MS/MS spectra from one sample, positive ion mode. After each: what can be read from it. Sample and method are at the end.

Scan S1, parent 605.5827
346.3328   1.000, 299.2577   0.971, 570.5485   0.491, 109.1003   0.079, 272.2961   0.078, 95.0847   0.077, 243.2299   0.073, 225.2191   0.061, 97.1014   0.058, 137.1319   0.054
Reads as inorganic or metal-containing ion. A better scan would help confirm this. Confidence 0.78. Retention time: 22.6 min.

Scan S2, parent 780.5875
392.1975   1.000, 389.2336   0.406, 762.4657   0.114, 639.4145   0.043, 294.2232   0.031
Composition C45H83NO7P+; not identified further. Likely class: Glycerophospholipids. A better scan would help confirm this. Confidence 0.98. Retention time: 22.7 min.
Peaks:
  392.1975 C21H31NO4P+

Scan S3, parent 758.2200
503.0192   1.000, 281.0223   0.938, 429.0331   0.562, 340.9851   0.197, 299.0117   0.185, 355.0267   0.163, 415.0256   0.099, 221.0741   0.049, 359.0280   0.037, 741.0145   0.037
Reads as siloxane background ion. A better scan would help confirm this. Confidence 0.93. Retention time: 22.7 min.

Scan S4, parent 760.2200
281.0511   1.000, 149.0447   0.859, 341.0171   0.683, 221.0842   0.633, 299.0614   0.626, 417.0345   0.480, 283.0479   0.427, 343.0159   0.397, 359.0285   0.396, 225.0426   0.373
By mass alone: 149.0447 C5H9O5+. Retention time: 22.7 min.

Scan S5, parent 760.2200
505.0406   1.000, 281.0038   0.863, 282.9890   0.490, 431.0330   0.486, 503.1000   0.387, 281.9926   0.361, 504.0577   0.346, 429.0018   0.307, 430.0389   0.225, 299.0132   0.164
Reads as siloxane background ion. A better scan would help confirm this. Confidence 0.93. Retention time: 22.7 min.

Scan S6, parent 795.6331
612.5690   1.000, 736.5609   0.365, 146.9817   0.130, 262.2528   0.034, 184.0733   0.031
Ion C44H89N2NaO6P+, likely [M+Na]+ of C44H89N2O6P; structure open. Likely class: Sphingolipids. Confidence 0.76. Retention time: 22.8 min.
Peaks:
  146.9817 C2H5NaO4P+
  736.5609 C41H80NNaO6P+ (C3H9N lost)

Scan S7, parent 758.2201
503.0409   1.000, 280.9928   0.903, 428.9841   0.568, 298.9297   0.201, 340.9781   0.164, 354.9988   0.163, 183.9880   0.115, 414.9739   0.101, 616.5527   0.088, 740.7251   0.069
Reads as siloxane background ion. A better scan would help confirm this. Confidence 0.93. Retention time: 22.9 min.

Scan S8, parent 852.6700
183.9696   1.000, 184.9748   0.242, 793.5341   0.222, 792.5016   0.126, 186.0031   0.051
Best ion formula, uncertain: C50H93NO7P+. What was isolated is the M+2 isotope of that ion. Retention time: 22.9 min.

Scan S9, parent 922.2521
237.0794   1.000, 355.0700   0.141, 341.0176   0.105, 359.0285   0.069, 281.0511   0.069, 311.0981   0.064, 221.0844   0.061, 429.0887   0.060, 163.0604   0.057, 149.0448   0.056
Reads as siloxane background ion. Confidence 0.95. Retention time: 23.0 min.

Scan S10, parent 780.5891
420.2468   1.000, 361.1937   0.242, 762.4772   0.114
Composition C45H83NO7P+; not identified further. A better scan would help confirm this. Retention time: 23.0 min.

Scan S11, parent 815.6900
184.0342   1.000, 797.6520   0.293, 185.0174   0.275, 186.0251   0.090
Best ion formula, uncertain: C47H94N2O6P+. What was isolated is the M+2 isotope of that ion. Retention time: 23.1 min.

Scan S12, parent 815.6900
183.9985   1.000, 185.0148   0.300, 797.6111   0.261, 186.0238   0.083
Best ion formula, uncertain: C47H94N2O6P+. What was isolated is the M+2 isotope of that ion. Retention time: 23.3 min.

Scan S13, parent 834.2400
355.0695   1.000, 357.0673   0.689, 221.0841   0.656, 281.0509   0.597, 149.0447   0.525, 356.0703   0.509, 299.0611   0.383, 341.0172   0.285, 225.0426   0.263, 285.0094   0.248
By mass alone: 149.0447 C5H9O5+. Retention time: 23.4 min.

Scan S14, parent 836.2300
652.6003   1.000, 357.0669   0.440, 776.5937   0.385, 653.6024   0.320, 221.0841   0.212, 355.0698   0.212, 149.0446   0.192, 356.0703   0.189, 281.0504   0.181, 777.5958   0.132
By mass alone: 149.0446 C5H9O5+. Retention time: 23.5 min.

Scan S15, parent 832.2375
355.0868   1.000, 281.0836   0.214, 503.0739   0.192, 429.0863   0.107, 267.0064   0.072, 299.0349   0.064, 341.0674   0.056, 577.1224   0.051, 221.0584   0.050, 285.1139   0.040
Reads as siloxane background ion. A better scan would help confirm this. Confidence 0.93. Retention time: 23.5 min.

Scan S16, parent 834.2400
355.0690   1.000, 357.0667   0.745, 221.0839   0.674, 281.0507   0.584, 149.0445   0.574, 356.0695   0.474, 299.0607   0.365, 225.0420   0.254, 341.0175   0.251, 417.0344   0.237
By mass alone: 149.0445 C5H9O5+. Retention time: 23.5 min.

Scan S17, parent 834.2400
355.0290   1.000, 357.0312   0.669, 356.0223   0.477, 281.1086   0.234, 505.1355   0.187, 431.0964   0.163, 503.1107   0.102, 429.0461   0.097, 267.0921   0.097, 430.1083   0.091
Reads as siloxane background ion. A better scan would help confirm this. Confidence 0.93. Retention time: 23.5 min.

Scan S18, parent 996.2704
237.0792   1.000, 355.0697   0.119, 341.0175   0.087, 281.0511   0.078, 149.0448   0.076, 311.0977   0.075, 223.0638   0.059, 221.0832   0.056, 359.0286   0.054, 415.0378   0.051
Reads as siloxane background ion. Confidence 0.95. Retention time: 23.7 min.

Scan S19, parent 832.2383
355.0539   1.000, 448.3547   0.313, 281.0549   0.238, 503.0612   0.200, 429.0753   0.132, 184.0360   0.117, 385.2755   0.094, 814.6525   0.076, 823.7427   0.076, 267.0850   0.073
Reads as siloxane background ion. A better scan would help confirm this. Confidence 0.93. Retention time: 23.7 min.

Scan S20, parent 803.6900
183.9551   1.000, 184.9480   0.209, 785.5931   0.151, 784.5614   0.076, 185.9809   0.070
Best ion formula, uncertain: C46H94N2O6P+. What was isolated is the M+2 isotope of that ion. Retention time: 23.8 min.

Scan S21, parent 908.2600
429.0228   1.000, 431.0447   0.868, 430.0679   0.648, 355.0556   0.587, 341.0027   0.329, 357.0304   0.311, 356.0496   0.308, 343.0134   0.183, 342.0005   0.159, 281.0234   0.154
Reads as siloxane background ion. A better scan would help confirm this. Confidence 0.93. Retention time: 24.0 min.

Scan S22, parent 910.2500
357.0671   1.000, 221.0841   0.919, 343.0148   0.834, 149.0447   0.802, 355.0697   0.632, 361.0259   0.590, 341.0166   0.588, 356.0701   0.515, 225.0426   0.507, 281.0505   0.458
By mass alone: 149.0447 C5H9O5+. Retention time: 24.0 min.

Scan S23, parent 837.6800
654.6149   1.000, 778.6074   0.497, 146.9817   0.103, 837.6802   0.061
Likely the lipid SM 42:1;O2 (C47H95N2O6P, [M+Na]+). Confidence 0.83. Retention time: 24.1 min.
Peaks:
  146.9817 C2H5NaO4P+
  654.6149 C42H81NNaO2+
  778.6074 C44H86NNaO6P+ (C3H9N lost)
  837.6802 precursor

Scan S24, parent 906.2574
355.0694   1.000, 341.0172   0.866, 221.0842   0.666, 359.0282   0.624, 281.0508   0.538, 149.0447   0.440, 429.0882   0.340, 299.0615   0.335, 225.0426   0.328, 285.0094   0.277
By mass alone: 149.0447 C5H9O5+. Retention time: 24.1 min.

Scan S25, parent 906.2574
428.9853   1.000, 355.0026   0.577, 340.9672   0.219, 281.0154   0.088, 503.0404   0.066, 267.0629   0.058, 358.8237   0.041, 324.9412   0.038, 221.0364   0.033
Reads as siloxane background ion. A better scan would help confirm this. Confidence 0.93. Retention time: 24.1 min.

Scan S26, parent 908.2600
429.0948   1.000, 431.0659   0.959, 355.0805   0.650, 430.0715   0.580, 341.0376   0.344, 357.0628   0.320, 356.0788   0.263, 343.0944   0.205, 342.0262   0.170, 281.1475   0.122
Reads as siloxane background ion. A better scan would help confirm this. Confidence 0.93. Retention time: 24.1 min.

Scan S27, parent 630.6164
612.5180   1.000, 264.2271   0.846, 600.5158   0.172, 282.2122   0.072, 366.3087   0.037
Best ion formula, uncertain: C42H80NO2+. A better scan would help confirm this. Much of the strong signal is not assigned to this ion. Retention time: 24.4 min.

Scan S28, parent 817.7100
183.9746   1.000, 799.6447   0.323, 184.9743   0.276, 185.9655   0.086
Best ion formula, uncertain: C47H98N2O6P+. A better scan would help confirm this. Retention time: 24.4 min.

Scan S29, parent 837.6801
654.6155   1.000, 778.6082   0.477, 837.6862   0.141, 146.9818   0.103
Likely the lipid SM 42:1;O2 (C47H95N2O6P, [M+Na]+). Confidence 0.83. Retention time: 24.4 min.
Peaks:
  146.9818 C2H5NaO4P+
  778.6082 C44H86NNaO6P+ (C3H9N lost)
  837.6862 precursor

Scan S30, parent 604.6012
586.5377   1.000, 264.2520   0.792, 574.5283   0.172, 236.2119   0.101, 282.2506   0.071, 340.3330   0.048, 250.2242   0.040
Composition C40H78NO2+; not identified further. A better scan would help confirm this. Much of the strong signal is not assigned to this ion. Retention time: 24.4 min.

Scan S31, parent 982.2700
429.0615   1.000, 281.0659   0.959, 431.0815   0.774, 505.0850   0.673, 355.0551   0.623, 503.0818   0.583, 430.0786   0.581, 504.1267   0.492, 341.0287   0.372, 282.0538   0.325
Reads as siloxane background ion. A better scan would help confirm this. Confidence 0.93. Retention time: 24.5 min.

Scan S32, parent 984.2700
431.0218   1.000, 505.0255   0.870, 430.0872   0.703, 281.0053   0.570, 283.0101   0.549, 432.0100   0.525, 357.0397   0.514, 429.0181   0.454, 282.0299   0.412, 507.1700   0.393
Reads as siloxane background ion. A better scan would help confirm this. Confidence 0.89. Retention time: 24.5 min.

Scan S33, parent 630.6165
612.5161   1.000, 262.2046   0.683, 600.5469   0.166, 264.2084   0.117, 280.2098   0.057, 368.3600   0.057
Composition C42H80NO2+; not identified further. A better scan would help confirm this. Much of the strong signal is not assigned to this ion. Retention time: 24.6 min.

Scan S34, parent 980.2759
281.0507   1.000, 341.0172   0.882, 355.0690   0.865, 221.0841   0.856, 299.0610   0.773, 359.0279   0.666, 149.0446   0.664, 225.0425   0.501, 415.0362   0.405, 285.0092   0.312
By mass alone: 149.0446 C5H9O5+. Retention time: 24.7 min.

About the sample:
Organism or sample type: Homo sapiens
Mass spectrometer: LTQ Velos ETD
Method: LC-MS/MS lipidomics, positive mode
Material: blood plasma
Clinical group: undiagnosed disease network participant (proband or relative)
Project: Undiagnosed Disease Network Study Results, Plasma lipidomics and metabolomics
